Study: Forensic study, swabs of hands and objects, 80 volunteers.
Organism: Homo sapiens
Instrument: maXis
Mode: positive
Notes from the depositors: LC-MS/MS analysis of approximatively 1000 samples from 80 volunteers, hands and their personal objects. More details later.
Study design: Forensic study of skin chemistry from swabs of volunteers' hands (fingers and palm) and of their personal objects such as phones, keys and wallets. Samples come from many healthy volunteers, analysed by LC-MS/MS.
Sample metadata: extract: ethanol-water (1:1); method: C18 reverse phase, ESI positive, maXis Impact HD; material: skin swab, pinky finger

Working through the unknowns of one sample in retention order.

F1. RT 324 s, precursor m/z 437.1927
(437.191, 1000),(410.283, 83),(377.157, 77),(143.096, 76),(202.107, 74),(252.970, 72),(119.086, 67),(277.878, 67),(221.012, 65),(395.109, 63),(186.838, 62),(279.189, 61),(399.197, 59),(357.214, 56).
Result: The ion is C24H30NaO6+. This ion alone may not settle the call.

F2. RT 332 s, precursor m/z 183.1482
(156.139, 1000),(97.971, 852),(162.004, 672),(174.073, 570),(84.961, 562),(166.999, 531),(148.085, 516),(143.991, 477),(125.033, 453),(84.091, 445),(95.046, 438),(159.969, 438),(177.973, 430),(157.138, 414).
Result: Ion formula probably C10H19N2O+. The call may need more than this one scan. Much of the strong signal is not assigned to this ion.

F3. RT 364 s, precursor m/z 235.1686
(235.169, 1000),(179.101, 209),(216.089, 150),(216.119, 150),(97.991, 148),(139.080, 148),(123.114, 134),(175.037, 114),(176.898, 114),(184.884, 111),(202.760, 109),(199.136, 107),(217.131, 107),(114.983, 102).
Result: The ion is C15H23O2+. This scan alone may not settle the call. Much of the strong signal is not assigned to this ion.

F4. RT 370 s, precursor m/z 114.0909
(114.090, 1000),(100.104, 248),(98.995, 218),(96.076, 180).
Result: The ion is C6H12NO+.

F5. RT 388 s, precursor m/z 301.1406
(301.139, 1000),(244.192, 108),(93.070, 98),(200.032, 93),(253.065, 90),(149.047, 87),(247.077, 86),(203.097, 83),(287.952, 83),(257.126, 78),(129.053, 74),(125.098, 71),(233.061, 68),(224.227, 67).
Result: Ion formula probably C16H22NaO4+. This ion alone may not settle the call.

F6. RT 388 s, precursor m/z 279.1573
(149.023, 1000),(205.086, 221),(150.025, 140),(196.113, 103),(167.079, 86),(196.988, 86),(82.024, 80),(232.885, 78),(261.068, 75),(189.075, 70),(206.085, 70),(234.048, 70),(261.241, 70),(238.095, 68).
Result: Fragment formulas: 205.086 C12H13O3+, 149.023 C8H5O3+. [M+H]+ of C16H22O4; a weak lead is Dibutyl phthalate, CCCCOC(=O)c1ccccc1C(=O)OCCCC or something close to it. Class: Benzene and substituted derivatives.
Candidates for C16H22O4 [M+H]+, with the chance of each: Dibutyl phthalate, CCCCOC(=O)c1ccccc1C(=O)OCCCC (29%); Butyl isobutyl phthalate, CCCCOC(=O)c1ccccc1C(=O)OCC(C)C (10%); other (61%)

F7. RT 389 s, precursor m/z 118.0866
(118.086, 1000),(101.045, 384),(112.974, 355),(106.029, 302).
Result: Ion formula probably C5H12NO2+. This scan alone may not settle the call. Much of the strong signal is not assigned to this ion.

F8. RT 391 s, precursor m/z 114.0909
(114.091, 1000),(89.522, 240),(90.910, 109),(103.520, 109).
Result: Ion formula probably C6H12NO+. This scan alone may not settle the call.
